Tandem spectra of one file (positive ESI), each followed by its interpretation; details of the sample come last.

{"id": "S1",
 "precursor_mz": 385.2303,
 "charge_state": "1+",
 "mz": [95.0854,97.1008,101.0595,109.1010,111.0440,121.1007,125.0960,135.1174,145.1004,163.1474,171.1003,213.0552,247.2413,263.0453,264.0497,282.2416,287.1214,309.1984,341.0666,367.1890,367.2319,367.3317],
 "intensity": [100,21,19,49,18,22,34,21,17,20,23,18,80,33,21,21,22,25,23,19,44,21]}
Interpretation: By mass alone: 125.0960 C8H13O+, 121.1007 C9H13+, 109.1010 C8H13+, 97.1008 C7H13+, 95.0854 C7H11+. Retention time: 0.6 min.

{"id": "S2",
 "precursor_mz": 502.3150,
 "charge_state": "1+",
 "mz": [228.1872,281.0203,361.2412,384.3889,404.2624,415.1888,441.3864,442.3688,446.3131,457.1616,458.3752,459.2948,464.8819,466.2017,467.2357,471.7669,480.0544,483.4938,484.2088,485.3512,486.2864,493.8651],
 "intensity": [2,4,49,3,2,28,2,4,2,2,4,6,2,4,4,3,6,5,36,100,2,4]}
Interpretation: Tentative composition C29H44NO6+. This scan alone may not settle the call. Much of the strong signal is not assigned to this ion. Retention time: 1.5 min.

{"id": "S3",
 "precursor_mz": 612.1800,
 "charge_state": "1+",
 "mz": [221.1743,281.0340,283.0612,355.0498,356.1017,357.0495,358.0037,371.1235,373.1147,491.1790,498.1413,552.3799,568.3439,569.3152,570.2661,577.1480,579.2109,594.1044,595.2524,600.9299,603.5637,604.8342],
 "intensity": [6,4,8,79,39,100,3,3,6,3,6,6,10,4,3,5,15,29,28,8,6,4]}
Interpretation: Reads as siloxane background ion. This scan alone may not settle the call. Retention time: 2.7 min.

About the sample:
Species: Homo sapiens
Acquired on: LTQ Orbitrap Velos
Preparation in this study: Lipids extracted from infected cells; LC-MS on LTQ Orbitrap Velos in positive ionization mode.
Dose: MOI 5
Time: 12 h post-infection
Strain: 2B4
Treatment: icSARS-CoV delta ORF6 mutant infection
Material: cells
Method: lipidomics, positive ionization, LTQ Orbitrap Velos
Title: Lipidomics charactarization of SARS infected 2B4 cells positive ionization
Tags: proteomics
